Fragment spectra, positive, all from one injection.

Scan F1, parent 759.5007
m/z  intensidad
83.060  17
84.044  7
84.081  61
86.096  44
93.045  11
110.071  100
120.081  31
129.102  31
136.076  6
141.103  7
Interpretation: Candidate ion formulas, none certain: C40H67N6O8+ (88% of fragment height). Fragments with one fitting formula: 136.076 C8H10NO+, 129.102 C6H13N2O+, 120.081 C8H10N+, 110.071 C5H8N3+, 93.045 C5H5N2+, 86.096 C5H12N+, 84.081 C5H10N+, 84.044 C4H6NO+, 83.060 C4H7N2+. The spectrum may be mixed. tR 17.1 min. Collision energy 50.

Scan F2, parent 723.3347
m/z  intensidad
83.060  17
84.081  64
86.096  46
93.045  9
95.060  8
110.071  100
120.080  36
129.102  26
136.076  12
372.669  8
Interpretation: Fragments with one fitting formula: 136.076 C8H10NO+, 129.102 C6H13N2O+, 120.080 C8H10N+, 110.071 C5H8N3+, 95.060 C5H7N2+, 93.045 C5H5N2+, 86.096 C5H12N+, 84.081 C5H10N+, 83.060 C4H7N2+. The spectrum may be mixed. tR 17.1 min. Collision energy 50.

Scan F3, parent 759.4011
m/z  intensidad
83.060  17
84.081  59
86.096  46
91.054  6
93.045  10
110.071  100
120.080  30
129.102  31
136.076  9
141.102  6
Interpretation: Candidate ion formulas, none certain: C35H59N4O14+ (95% of fragment height). Fragments with one fitting formula: 141.102 C7H13N2O+, 136.076 C8H10NO+, 129.102 C6H13N2O+, 120.080 C8H10N+, 110.071 C5H8N3+, 93.045 C5H5N2+, 91.054 C7H7+, 86.096 C5H12N+, 84.081 C5H10N+, 83.060 C4H7N2+. The spectrum may be mixed. tR 17.2 min. Collision energy 50.

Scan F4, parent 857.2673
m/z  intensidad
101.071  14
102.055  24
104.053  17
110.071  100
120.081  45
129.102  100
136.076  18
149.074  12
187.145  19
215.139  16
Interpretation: Fragments with one fitting formula: 129.102 C6H13N2O+, 120.081 C8H10N+, 110.071 C5H8N3+, 102.055 C4H8NO2+, 101.071 C4H9N2O+. The spectrum may be mixed. tR 17.2 min. Collision energy 50.

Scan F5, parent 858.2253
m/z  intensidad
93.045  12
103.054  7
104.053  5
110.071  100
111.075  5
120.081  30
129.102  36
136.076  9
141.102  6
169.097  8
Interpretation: Fragments with one fitting formula: 169.097 C8H13N2O2+, 141.102 C7H13N2O+, 136.076 C8H10NO+, 129.102 C6H13N2O+, 120.081 C8H10N+, 110.071 C5H8N3+, 103.054 C8H7+, 93.045 C5H5N2+. The spectrum may be mixed. tR 17.2 min. Collision energy 50.

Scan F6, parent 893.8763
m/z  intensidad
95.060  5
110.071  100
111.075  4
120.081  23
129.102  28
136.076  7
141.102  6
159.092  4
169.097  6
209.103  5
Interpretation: Fragments with one fitting formula: 169.097 C8H13N2O2+, 141.102 C7H13N2O+, 136.076 C8H10NO+, 129.102 C6H13N2O+, 120.081 C8H10N+, 110.071 C5H8N3+, 95.060 C5H7N2+. The spectrum may be mixed. tR 17.2 min. Collision energy 50.

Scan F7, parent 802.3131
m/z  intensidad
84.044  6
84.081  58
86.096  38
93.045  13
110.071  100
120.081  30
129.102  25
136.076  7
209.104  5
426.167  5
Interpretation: Fragments with one fitting formula: 136.076 C8H10NO+, 129.102 C6H13N2O+, 120.081 C8H10N+, 110.071 C5H8N3+, 93.045 C5H5N2+, 86.096 C5H12N+, 84.081 C5H10N+, 84.044 C4H6NO+. The spectrum may be mixed. tR 17.2 min. Collision energy 50.

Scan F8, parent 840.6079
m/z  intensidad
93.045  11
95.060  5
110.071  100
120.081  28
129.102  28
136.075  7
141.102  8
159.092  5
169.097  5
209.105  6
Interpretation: Fragments with one fitting formula: 169.097 C8H13N2O2+, 141.102 C7H13N2O+, 136.075 C8H10NO+, 129.102 C6H13N2O+, 120.081 C8H10N+, 110.071 C5H8N3+, 95.060 C5H7N2+, 93.045 C5H5N2+. The spectrum may be mixed. tR 17.2 min. Collision energy 50.

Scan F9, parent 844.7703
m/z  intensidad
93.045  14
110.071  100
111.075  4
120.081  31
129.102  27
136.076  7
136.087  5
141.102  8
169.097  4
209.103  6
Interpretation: Fragments with one fitting formula: 141.102 C7H13N2O+, 136.076 C8H10NO+, 129.102 C6H13N2O+, 120.081 C8H10N+, 110.071 C5H8N3+, 93.045 C5H5N2+. The spectrum may be mixed. tR 17.2 min. Collision energy 50.

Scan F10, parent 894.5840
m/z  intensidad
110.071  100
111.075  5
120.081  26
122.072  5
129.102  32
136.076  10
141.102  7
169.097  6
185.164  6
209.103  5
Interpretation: Fragments with one fitting formula: 169.097 C8H13N2O2+, 141.102 C7H13N2O+, 136.076 C8H10NO+, 129.102 C6H13N2O+, 120.081 C8H10N+, 110.071 C5H8N3+. tR 17.2 min. Collision energy 50.

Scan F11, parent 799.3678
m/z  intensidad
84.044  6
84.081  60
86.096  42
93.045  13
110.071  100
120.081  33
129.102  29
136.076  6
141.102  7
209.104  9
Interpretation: Fragments with one fitting formula: 141.102 C7H13N2O+, 136.076 C8H10NO+, 129.102 C6H13N2O+, 120.081 C8H10N+, 110.071 C5H8N3+, 93.045 C5H5N2+, 86.096 C5H12N+, 84.081 C5H10N+, 84.044 C4H6NO+. The spectrum may be mixed. tR 17.2 min. Collision energy 50.

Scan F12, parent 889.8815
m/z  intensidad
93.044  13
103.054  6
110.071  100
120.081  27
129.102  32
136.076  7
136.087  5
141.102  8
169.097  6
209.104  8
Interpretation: Fragments with one fitting formula: 169.097 C8H13N2O2+, 141.102 C7H13N2O+, 136.076 C8H10NO+, 129.102 C6H13N2O+, 120.081 C8H10N+, 110.071 C5H8N3+, 103.054 C8H7+, 93.044 C5H5N2+. The spectrum may be mixed. tR 17.2 min. Collision energy 50.

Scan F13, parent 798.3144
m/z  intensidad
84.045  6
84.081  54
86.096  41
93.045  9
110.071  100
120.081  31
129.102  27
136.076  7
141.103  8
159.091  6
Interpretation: Fragments with one fitting formula: 159.091 C10H11N2+, 136.076 C8H10NO+, 129.102 C6H13N2O+, 120.081 C8H10N+, 110.071 C5H8N3+, 93.045 C5H5N2+, 86.096 C5H12N+, 84.081 C5H10N+, 84.045 C4H6NO+. The spectrum may be mixed. tR 17.2 min. Collision energy 50.

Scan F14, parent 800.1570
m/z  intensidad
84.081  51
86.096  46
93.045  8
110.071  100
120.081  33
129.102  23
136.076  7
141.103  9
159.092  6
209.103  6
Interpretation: Fragments with one fitting formula: 136.076 C8H10NO+, 129.102 C6H13N2O+, 120.081 C8H10N+, 110.071 C5H8N3+, 93.045 C5H5N2+, 86.096 C5H12N+, 84.081 C5H10N+. The spectrum may be mixed. tR 17.2 min. Collision energy 50.

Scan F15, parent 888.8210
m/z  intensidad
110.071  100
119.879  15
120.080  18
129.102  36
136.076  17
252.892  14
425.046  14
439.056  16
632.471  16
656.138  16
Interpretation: Fragments with one fitting formula: 129.102 C6H13N2O+, 120.080 C8H10N+, 110.071 C5H8N3+. The spectrum may be mixed. tR 17.2 min. Collision energy 50.

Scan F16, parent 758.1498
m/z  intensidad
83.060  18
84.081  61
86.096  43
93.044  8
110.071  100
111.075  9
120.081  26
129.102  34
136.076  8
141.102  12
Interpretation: Fragments with one fitting formula: 141.102 C7H13N2O+, 129.102 C6H13N2O+, 120.081 C8H10N+, 110.071 C5H8N3+, 93.044 C5H5N2+, 86.096 C5H12N+, 84.081 C5H10N+, 83.060 C4H7N2+. tR 17.2 min. Collision energy 50.

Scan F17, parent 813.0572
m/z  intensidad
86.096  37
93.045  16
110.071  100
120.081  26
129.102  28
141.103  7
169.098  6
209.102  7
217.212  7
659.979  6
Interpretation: Fragments with one fitting formula: 129.102 C6H13N2O+, 120.081 C8H10N+, 110.071 C5H8N3+, 86.096 C5H12N+. The spectrum may be mixed. tR 17.2 min. Collision energy 50.

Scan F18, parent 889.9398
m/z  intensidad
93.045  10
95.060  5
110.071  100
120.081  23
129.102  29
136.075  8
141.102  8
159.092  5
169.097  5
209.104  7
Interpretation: Fragments with one fitting formula: 159.092 C10H11N2+, 141.102 C7H13N2O+, 136.075 C8H10NO+, 129.102 C6H13N2O+, 120.081 C8H10N+, 110.071 C5H8N3+, 93.045 C5H5N2+. The spectrum may be mixed. tR 17.2 min. Collision energy 50.

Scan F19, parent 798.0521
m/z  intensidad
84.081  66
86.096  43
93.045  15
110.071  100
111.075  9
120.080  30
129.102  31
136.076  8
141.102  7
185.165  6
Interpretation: Fragments with one fitting formula: 141.102 C7H13N2O+, 136.076 C8H10NO+, 129.102 C6H13N2O+, 120.080 C8H10N+, 110.071 C5H8N3+, 93.045 C5H5N2+, 86.096 C5H12N+, 84.081 C5H10N+. The spectrum may be mixed. tR 17.2 min. Collision energy 50.

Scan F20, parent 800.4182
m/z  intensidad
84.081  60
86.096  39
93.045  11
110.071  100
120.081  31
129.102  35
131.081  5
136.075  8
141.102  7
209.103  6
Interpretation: Fragments with one fitting formula: 141.102 C7H13N2O+, 136.075 C8H10NO+, 131.081 C5H11N2O2+, 129.102 C6H13N2O+, 120.081 C8H10N+, 110.071 C5H8N3+, 93.045 C5H5N2+, 86.096 C5H12N+, 84.081 C5H10N+. The spectrum may be mixed. tR 17.2 min. Collision energy 50.

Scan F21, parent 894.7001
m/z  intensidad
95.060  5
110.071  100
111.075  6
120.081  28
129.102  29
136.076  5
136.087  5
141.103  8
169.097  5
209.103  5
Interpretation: Fragments with one fitting formula: 169.097 C8H13N2O2+, 141.103 C7H13N2O+, 129.102 C6H13N2O+, 120.081 C8H10N+, 110.071 C5H8N3+, 95.060 C5H7N2+. tR 17.2 min. Collision energy 50.

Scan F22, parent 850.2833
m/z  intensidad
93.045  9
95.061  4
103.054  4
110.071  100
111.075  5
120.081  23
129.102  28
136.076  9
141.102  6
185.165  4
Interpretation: Fragments with one fitting formula: 141.102 C7H13N2O+, 136.076 C8H10NO+, 129.102 C6H13N2O+, 120.081 C8H10N+, 110.071 C5H8N3+, 93.045 C5H5N2+. The spectrum may be mixed. tR 17.2 min. Collision energy 50.

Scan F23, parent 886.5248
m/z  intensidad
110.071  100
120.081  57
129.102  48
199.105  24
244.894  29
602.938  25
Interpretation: Fragments with one fitting formula: 129.102 C6H13N2O+, 110.071 C5H8N3+. The spectrum may be mixed. tR 17.2 min. Collision energy 50.

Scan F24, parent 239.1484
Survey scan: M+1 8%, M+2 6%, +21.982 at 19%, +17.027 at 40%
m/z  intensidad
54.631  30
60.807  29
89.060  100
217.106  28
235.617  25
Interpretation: The ion is C10H23O6+. This scan alone may not settle the call. tR 17.2 min. Collision energy 50.

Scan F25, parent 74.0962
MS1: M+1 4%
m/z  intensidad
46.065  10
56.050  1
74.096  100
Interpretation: The ion is C4H12N+. Class: Organonitrogen compounds. (p = 1.00). tR 17.2 min. Collision energy 50.
Annotated peaks: 74.096: C4H12N+ precursor; 46.065: C2H8N+ (loss of C2H4)

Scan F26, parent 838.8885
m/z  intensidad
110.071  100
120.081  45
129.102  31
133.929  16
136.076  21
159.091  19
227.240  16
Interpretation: Fragments with one fitting formula: 159.091 C10H11N2+, 136.076 C8H10NO+, 129.102 C6H13N2O+, 110.071 C5H8N3+. The spectrum may be mixed. tR 17.2 min. Collision energy 50.

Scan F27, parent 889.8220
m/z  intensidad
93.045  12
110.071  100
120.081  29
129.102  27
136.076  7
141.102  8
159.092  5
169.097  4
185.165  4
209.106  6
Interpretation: Fragments with one fitting formula: 141.102 C7H13N2O+, 136.076 C8H10NO+, 129.102 C6H13N2O+, 120.081 C8H10N+, 110.071 C5H8N3+, 93.045 C5H5N2+. The spectrum may be mixed. tR 17.2 min. Collision energy 50.

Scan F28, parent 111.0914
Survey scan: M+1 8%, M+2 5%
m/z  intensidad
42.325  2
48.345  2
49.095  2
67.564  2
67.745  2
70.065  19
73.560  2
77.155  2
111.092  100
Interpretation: The ion is C6H11N2+. This scan alone may not settle the call. (p = 0.97). tR 17.2 min. Collision energy 50.
Annotated peaks: 111.092: C6H11N2+ precursor; 70.065: C4H8N+ (loss of C2H3N)

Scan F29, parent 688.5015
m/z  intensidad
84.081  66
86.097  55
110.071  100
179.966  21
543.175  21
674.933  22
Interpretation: Fragments with one fitting formula: 110.071 C5H8N3+, 86.097 C5H12N+, 84.081 C5H10N+. The spectrum may be mixed. tR 17.2 min. Collision energy 50.

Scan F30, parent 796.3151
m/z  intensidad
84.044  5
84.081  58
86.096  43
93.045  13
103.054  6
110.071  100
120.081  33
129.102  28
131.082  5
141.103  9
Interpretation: Fragments with one fitting formula: 141.103 C7H13N2O+, 129.102 C6H13N2O+, 120.081 C8H10N+, 110.071 C5H8N3+, 103.054 C8H7+, 93.045 C5H5N2+, 86.096 C5H12N+, 84.081 C5H10N+. The spectrum may be mixed. tR 17.2 min. Collision energy 50.

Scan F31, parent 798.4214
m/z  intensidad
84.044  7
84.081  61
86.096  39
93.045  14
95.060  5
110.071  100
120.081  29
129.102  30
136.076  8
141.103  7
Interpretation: Fragments with one fitting formula: 136.076 C8H10NO+, 129.102 C6H13N2O+, 120.081 C8H10N+, 110.071 C5H8N3+, 95.060 C5H7N2+, 93.045 C5H5N2+, 86.096 C5H12N+, 84.081 C5H10N+, 84.044 C4H6NO+. The spectrum may be mixed. tR 17.2 min. Collision energy 50.

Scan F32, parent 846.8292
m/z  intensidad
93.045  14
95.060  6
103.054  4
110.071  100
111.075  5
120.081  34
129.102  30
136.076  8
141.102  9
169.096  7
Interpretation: Fragments with one fitting formula: 141.102 C7H13N2O+, 136.076 C8H10NO+, 129.102 C6H13N2O+, 120.081 C8H10N+, 110.071 C5H8N3+, 95.060 C5H7N2+, 93.045 C5H5N2+. The spectrum may be mixed. tR 17.2 min. Collision energy 50.

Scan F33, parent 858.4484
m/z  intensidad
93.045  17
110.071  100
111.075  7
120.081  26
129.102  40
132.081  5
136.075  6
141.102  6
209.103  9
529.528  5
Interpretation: Fragments with one fitting formula: 141.102 C7H13N2O+, 136.075 C8H10NO+, 129.102 C6H13N2O+, 120.081 C8H10N+, 110.071 C5H8N3+, 93.045 C5H5N2+. The spectrum may be mixed. tR 17.2 min. Collision energy 50.

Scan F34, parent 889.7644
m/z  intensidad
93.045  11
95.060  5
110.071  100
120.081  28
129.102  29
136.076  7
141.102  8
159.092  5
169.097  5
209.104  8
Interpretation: Fragments with one fitting formula: 169.097 C8H13N2O2+, 141.102 C7H13N2O+, 136.076 C8H10NO+, 129.102 C6H13N2O+, 120.081 C8H10N+, 110.071 C5H8N3+, 95.060 C5H7N2+, 93.045 C5H5N2+. The spectrum may be mixed. tR 17.2 min. Collision energy 50.

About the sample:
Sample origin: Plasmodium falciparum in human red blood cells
Instrument: Thermo Orbitrap Exploris 240
Run details: treatment: vehicle (DMSO); time: 8 h; health: infected; strain: PfD7-GFP; material: red blood cells; chromatography: HILIC; Atlantis Premier BEH Z-HILIC (100 x 2.1mm, 1.7um)
Data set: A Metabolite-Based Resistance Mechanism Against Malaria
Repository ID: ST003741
